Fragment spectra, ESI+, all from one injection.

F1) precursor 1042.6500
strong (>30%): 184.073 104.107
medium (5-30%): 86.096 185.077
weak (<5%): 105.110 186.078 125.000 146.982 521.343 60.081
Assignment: By mass alone: 104.107 C5H14NO+, 86.096 C5H12N+. Elutes at 5.1 min.

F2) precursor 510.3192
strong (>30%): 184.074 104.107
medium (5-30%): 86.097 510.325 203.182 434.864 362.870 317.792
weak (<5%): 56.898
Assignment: A weak lead: LPC 16:1;O, C24H48NO8P, [M+H]+. Elutes at 4.3 min.
Fragment ions: 86.097 = C5H12N+; 104.107 = C5H14NO+; 184.074 = C5H15NO4P+

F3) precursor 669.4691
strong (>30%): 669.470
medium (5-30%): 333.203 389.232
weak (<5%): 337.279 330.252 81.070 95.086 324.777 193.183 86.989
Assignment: By mass alone: 95.086 C7H11+, 81.070 C6H9+. Elutes at 6.0 min.

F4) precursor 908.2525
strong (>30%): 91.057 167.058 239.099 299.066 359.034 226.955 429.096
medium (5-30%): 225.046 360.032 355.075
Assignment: Likely siloxane background ion. Elutes at 7.5 min.

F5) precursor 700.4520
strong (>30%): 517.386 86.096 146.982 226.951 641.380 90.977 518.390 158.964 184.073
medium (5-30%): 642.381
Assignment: A weak lead: PC 27:1;O, C35H68NO9P, [M+Na]+. Elutes at 7.7 min.
Fragment ions: 86.096 = C5H12N+; 146.982 = C2H5NaO4P+; 641.380 = C32H59NaO9P+ (C3H9N lost)

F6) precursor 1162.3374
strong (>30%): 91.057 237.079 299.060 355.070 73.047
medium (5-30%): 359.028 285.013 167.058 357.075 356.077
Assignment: Likely siloxane background ion. Elutes at 6.4 min.

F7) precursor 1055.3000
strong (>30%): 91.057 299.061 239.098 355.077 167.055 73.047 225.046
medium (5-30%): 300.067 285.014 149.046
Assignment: Likely siloxane background ion. Elutes at 7.5 min.

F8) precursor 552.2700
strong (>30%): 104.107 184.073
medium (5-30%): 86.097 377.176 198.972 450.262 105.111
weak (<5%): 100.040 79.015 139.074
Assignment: By mass alone: 104.107 C5H14NO+, 86.097 C5H12N+. Elutes at 4.9 min.

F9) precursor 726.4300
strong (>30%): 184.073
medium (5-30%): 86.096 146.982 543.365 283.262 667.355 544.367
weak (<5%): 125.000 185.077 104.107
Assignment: Best ion formula, uncertain: C36H66NNaO10P+. Elutes at 5.4 min.
Fragment ions: 86.096 = C5H12N+; 104.107 = C5H14NO+; 146.982 = C2H5NaO4P+; 283.262 = C18H35O2+; 667.355 = C33H57NaO10P+ (C3H9N lost)

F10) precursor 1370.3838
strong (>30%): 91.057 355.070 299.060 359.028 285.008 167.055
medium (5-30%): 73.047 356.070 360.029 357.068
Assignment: Likely siloxane background ion. Elutes at 7.6 min.

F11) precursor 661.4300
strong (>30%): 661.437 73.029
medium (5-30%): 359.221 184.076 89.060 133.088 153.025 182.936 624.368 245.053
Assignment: By mass alone: 89.060 C4H9O2+, 73.029 C3H5O2+. Elutes at 5.9 min.

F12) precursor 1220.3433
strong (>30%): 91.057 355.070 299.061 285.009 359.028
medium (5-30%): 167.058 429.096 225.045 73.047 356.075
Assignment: Likely siloxane background ion. Elutes at 7.2 min.

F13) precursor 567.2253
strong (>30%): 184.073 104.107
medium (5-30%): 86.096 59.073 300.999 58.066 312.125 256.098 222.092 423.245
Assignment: By mass alone: 104.107 C5H14NO+, 86.096 C5H12N+, 58.066 C3H8N+. Elutes at 4.8 min.

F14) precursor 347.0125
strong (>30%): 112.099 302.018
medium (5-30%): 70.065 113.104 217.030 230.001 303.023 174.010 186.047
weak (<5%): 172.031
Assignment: Reads as iron adduct ion (FeC7H17NO11+). Elutes at 4.4 min.

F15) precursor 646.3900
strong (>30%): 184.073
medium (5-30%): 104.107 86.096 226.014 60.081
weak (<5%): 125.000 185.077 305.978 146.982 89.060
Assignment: By mass alone: 104.107 C5H14NO+, 86.096 C5H12N+, 60.081 C3H10N+. Elutes at 5.4 min.

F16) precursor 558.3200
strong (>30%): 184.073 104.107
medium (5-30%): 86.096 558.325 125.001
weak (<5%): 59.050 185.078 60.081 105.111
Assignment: A weak lead: LPC 20:5;O, C28H48NO8P, [M+H]+. Elutes at 4.4 min.
Fragment ions: 86.096 = C5H12N+; 104.107 = C5H14NO+; 125.001 = C2H6O4P+; 184.073 = C5H15NO4P+; 558.325 = C28H49NO8P+ precursor

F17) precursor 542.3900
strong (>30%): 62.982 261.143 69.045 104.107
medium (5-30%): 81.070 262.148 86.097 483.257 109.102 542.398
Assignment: By mass alone: 104.107 C5H14NO+, 86.097 C5H12N+, 81.070 C6H9+, 69.045 C3H5N2+. Elutes at 5.9 min.

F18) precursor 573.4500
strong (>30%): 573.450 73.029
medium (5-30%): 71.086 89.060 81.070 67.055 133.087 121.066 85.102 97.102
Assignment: By mass alone: 121.066 C8H9O+, 89.060 C4H9O2+, 85.102 C6H13+, 81.070 C6H9+, 73.029 C3H5O2+, 71.086 C5H11+, 67.055 C5H7+. Elutes at 6.0 min.

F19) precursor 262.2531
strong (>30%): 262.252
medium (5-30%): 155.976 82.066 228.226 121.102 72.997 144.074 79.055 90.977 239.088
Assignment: Best ion formula, uncertain: C18H32N+. This scan alone may not settle the call. Elutes at 4.5 min.

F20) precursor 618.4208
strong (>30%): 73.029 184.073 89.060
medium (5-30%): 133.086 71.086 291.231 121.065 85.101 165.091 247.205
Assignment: By mass alone: 89.060 C4H9O2+, 85.101 C6H13+, 73.029 C3H5O2+, 71.086 C5H11+. Elutes at 5.5 min.

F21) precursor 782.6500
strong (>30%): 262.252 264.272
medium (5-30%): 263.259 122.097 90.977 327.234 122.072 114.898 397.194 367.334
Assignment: Best ion formula, uncertain: C46H88NO8+. Elutes at 7.3 min.
Fragment ions: 122.097 = C8H12N+; 262.252 = C18H32N+; 367.334 = C27H43+

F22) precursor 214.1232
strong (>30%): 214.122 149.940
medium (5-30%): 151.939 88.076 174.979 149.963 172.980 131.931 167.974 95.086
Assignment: Best ion formula, uncertain: C14H16NO+. This spectrum alone may not be enough to confirm it. Elutes at 4.4 min.

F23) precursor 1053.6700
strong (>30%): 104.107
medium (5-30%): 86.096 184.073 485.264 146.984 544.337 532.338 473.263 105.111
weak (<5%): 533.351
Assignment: By mass alone: 104.107 C5H14NO+, 86.096 C5H12N+. Elutes at 5.2 min.

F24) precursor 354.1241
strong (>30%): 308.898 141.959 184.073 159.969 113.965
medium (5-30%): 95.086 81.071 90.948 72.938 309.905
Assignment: By mass alone: 95.086 C7H11+, 81.071 C6H9+. Elutes at 5.0 min.

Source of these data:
Sample origin: Homo sapiens
MS platform: Q Exactive
Preparation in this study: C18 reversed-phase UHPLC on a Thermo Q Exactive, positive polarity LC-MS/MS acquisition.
Material: blood plasma
Method: C18 RP-UHPLC, positive mode, Q Exactive
Study: ONR HumanStudy
Repository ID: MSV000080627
